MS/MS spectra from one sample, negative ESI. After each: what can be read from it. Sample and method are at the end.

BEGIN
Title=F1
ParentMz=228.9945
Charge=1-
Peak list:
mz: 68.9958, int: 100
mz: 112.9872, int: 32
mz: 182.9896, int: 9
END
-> Composition C4H3F6O4-; not identified further. (p = 0.99). Eluted at 4.6 min. Energy setting: 53.
Peak assignments: m/z 68.9958 CF3- (loss of C3H3F3O4); m/z 182.9896 C3HF6O2- (loss of CH2O2)

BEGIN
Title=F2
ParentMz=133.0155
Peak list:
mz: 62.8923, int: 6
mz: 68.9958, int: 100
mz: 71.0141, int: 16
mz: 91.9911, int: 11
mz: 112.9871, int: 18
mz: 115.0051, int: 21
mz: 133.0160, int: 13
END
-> No confident formula. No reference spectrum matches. The spectrum may be mixed. Eluted at 4.6 min. Energy setting: 53.

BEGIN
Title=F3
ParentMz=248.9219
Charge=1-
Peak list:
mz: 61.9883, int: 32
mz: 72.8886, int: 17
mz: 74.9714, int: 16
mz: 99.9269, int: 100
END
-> Likely inorganic or metal-containing ion. (p = 0.65). Eluted at 4.6 min. Energy setting: 53.

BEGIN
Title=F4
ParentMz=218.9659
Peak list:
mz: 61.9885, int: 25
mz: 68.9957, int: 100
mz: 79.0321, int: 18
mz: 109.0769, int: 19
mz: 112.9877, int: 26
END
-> Best ion formula, uncertain: C3H2ClF6O2-. A better scan would help confirm this. (p = 0.81). Eluted at 4.7 min. Energy setting: 53.
Peak assignments: m/z 68.9957 CF3- (loss of C2H2ClF3O2)

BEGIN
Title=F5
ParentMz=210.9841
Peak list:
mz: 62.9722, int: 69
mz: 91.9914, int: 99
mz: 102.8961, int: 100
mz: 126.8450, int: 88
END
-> Likely inorganic or metal-containing ion. (p = 0.65). Eluted at 4.8 min. Energy setting: 53.

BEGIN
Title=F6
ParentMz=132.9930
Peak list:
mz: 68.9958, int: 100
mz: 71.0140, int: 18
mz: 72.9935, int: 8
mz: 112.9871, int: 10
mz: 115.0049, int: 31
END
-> No confident formula. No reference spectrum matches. The spectrum may be mixed. Eluted at 4.9 min. Energy setting: 53.

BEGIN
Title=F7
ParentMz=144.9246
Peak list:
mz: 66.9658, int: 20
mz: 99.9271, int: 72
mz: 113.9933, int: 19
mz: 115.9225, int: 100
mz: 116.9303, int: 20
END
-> Likely inorganic or metal-containing ion. (p = 0.80). Eluted at 4.9 min. Energy setting: 53.

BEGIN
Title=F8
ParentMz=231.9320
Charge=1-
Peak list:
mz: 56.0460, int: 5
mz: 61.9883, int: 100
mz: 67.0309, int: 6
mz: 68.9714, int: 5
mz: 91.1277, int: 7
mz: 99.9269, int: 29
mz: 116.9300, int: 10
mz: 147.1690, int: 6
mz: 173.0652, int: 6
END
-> Likely inorganic or metal-containing ion. A better scan would help confirm this. (p = 0.78). Eluted at 4.9 min. Energy setting: 53.

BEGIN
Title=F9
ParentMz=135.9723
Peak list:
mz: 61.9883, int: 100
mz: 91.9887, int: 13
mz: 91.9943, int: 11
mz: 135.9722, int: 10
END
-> Likely inorganic or metal-containing ion. A better scan would help confirm this. (p = 0.76) The spectrum may be mixed. Eluted at 4.9 min. Energy setting: 53.

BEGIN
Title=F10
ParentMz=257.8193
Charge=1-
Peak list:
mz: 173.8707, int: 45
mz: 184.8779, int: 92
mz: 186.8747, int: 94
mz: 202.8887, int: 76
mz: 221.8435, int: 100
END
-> Likely inorganic or metal-containing ion. (p = 0.65). Eluted at 4.9 min. Energy setting: 53.

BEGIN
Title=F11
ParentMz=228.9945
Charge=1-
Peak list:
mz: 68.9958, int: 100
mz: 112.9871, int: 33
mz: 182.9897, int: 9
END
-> Composition C4H3F6O4-; not identified further. (p = 0.99). Eluted at 5.0 min. Energy setting: 53.
Peak assignments: m/z 68.9958 CF3- (loss of C3H3F3O4); m/z 182.9897 C3HF6O2- (loss of CH2O2)

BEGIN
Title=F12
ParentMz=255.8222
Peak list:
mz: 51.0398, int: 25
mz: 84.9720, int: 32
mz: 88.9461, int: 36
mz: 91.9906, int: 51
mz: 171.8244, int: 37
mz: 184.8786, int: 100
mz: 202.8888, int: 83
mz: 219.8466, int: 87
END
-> Likely inorganic or metal-containing ion. (p = 0.80). Eluted at 5.0 min. Energy setting: 53.

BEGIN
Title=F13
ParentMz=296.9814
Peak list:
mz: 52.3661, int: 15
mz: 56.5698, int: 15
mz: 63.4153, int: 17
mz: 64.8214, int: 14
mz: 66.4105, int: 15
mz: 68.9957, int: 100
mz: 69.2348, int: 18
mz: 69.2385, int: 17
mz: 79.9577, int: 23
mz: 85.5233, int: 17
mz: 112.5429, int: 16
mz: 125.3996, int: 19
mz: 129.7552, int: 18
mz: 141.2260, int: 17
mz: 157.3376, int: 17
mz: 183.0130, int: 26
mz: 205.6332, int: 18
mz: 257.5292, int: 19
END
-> Composition C5H4F6NaO6-; not identified further. This ion alone may not settle the call. Some main peaks are unassigned, so the spectrum may be mixed. Eluted at 5.0 min. Energy setting: 53.

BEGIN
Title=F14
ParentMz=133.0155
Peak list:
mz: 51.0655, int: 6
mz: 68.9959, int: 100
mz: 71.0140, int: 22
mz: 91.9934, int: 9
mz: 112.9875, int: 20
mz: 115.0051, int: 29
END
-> Best ion formula, uncertain: C5HN4O-. A better scan would help confirm this. The spectrum may be mixed. Eluted at 5.1 min. Energy setting: 53.

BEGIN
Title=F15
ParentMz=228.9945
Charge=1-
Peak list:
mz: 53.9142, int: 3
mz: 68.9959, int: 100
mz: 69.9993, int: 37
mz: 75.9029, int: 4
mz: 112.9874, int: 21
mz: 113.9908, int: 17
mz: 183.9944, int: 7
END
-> Composition C4H3F6O4-; not identified further. A better scan would help confirm this. (p = 0.96). Eluted at 5.2 min. Energy setting: 53.
Peak assignments: m/z 68.9959 CF3- (loss of C3H3F3O4)

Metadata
Mass spectrometer: Thermo Q Exactive Orbitrap
Study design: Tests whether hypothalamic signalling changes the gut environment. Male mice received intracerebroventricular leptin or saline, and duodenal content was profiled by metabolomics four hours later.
Sample metadata: run type: blank
Data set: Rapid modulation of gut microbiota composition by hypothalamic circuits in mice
